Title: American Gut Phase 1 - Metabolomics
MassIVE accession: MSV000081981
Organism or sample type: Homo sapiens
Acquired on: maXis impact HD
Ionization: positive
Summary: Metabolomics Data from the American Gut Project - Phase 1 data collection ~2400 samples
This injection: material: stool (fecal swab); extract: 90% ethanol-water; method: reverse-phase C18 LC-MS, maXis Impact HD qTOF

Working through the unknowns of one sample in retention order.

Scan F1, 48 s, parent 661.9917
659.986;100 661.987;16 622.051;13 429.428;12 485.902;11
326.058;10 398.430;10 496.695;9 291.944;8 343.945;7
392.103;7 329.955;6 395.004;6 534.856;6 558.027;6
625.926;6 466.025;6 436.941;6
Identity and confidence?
Likely inorganic or metal-containing ion.

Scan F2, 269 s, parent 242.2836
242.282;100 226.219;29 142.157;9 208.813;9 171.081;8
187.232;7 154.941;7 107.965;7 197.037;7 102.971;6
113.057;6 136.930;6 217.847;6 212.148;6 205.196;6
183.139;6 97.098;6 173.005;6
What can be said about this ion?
Ion formula probably C16H36N+.

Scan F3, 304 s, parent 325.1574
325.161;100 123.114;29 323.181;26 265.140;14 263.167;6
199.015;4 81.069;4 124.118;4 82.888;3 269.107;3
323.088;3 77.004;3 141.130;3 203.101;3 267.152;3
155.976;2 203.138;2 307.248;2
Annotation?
By mass alone: 81.069 C6H9+. No confident formula. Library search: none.

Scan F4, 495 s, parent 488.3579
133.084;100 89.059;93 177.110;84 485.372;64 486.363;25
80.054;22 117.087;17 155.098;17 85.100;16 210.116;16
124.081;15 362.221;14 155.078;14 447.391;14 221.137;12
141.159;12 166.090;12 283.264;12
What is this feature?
By mass alone: 89.059 C4H9O2+. No confident formula. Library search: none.

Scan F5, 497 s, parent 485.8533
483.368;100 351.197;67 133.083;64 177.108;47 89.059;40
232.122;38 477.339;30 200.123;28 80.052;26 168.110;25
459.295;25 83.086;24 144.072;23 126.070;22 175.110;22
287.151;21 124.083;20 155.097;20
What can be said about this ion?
By mass alone: 89.059 C4H9O2+, 83.086 C6H11+. No confident formula. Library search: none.

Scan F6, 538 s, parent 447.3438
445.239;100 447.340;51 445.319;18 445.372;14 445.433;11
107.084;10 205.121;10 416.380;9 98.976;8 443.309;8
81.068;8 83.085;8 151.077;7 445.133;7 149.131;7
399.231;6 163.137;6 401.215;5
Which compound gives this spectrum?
By mass alone: 149.131 C11H17+, 83.085 C6H11+. No confident formula. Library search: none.

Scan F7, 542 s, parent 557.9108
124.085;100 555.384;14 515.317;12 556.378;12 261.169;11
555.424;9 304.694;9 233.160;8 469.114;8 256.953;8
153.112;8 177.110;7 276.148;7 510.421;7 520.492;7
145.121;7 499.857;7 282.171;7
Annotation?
No confident formula. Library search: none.

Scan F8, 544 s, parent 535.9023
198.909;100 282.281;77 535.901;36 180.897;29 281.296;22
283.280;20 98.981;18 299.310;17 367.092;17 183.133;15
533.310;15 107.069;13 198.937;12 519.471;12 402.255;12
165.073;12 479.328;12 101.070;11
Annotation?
By mass alone: 101.070 C4H9N2O+. No confident formula. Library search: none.

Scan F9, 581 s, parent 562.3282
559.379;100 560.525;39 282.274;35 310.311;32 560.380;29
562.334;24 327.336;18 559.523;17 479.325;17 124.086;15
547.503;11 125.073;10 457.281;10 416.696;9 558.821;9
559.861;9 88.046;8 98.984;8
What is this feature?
By mass alone: 124.086 C6H10N3+. No confident formula. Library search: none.
